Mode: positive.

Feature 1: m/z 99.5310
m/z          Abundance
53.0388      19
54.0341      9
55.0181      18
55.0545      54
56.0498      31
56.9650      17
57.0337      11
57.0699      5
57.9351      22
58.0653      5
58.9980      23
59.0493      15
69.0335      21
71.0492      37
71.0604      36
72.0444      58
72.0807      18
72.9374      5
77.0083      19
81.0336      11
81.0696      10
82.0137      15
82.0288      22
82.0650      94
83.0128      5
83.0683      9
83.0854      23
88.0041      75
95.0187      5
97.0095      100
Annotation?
Not annotated. Retention time: 7.5 min.

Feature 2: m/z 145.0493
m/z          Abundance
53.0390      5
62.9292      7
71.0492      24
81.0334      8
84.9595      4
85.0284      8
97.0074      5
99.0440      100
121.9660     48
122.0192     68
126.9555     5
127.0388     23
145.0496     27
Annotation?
The ion is C6H9O4+. A better scan would help confirm this. (p = 0.97). Retention time: 7.6 min.
Peaks:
145.0496 C6H9O4+ (precursor)
127.0388 C6H7O3+ (H2O lost)
99.0440 C5H7O2+ (CH2O2 lost)
85.0284 C4H5O2+ (C2H4O2 lost)
81.0334 C5H5O+ (CH2O2 + H2O lost)
71.0492 C4H7O+ (C2H2O3 lost)
53.0390 C4H5+ (C2H4O4 lost)

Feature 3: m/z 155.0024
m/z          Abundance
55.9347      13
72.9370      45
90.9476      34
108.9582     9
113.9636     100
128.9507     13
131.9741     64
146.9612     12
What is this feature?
Reads as inorganic or metal-containing ion. (p = 0.80). Retention time: 7.6 min.

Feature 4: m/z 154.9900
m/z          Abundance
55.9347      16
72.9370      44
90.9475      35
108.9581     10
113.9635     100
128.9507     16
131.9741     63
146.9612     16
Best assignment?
Reads as inorganic or metal-containing ion. (p = 0.80). Retention time: 7.4 min.

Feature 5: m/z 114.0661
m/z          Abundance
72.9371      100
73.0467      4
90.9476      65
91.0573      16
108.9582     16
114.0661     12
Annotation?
Tentative composition C4H8N3O+. The call may need more than this one scan. Some main peaks are unassigned, so the spectrum may be mixed. Retention time: 7.4 min.

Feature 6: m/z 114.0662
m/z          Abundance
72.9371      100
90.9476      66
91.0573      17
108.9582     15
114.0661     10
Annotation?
Tentative composition C4H8N3O+. The call may need more than this one scan. Some main peaks are unassigned, so the spectrum may be mixed. Retention time: 7.6 min.

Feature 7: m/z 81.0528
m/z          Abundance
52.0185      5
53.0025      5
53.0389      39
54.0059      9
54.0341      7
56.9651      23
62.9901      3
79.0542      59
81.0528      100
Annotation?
Unknown. Retention time: 7.6 min.

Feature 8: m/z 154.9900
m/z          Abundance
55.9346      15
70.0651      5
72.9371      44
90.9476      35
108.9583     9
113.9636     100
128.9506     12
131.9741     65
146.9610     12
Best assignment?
Reads as inorganic or metal-containing ion. (p = 0.80). Retention time: 7.6 min.

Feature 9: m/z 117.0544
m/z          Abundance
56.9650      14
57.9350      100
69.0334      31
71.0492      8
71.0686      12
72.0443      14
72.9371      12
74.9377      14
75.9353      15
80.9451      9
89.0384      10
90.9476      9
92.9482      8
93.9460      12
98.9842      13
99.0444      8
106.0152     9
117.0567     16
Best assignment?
Ion C5H9O3+, likely [M+H]+ of C5H8O3; structure open. Retention time: 7.5 min.

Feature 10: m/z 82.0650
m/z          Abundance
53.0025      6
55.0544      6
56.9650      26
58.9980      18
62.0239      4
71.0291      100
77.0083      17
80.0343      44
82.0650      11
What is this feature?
The ion is C5H8N+. This ion alone may not settle the call. Some main peaks are unassigned, so the spectrum may be mixed. Retention time: 7.6 min.

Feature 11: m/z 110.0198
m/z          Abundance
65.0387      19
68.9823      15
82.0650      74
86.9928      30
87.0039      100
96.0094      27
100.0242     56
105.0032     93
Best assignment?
Reads as magnesium adduct ion (MgC2H4N3O+). A better scan would help confirm this. (p = 0.90). Retention time: 7.5 min.

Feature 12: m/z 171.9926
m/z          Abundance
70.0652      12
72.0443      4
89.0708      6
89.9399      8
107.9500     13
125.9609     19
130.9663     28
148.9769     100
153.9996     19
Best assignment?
Reads as iron adduct ion (FeC4H8N2O2+). (p = 0.82). Retention time: 7.4 min.

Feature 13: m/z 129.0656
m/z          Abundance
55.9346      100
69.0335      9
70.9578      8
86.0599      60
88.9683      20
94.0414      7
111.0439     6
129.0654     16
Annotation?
The ion is C5H9N2O2+. Retention time: 7.5 min.

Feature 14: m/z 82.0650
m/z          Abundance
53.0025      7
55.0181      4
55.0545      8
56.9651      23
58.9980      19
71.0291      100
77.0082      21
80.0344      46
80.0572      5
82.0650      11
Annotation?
The ion is C5H8N+. This ion alone may not settle the call. Some main peaks are unassigned, so the spectrum may be mixed. Retention time: 7.5 min.

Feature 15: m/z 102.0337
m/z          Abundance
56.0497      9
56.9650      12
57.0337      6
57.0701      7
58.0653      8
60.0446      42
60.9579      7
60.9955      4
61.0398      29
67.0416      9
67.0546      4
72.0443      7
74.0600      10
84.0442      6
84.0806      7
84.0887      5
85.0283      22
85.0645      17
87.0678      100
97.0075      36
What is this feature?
No annotation. Retention time: 7.6 min.

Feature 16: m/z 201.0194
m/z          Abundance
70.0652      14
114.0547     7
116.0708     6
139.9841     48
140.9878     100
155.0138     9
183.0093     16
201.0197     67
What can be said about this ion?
Tentative composition C5H11Cl2N2O2+. A better scan would help confirm this. Retention time: 7.6 min.

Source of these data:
Sample origin: Homo sapiens
Material: serum
Method: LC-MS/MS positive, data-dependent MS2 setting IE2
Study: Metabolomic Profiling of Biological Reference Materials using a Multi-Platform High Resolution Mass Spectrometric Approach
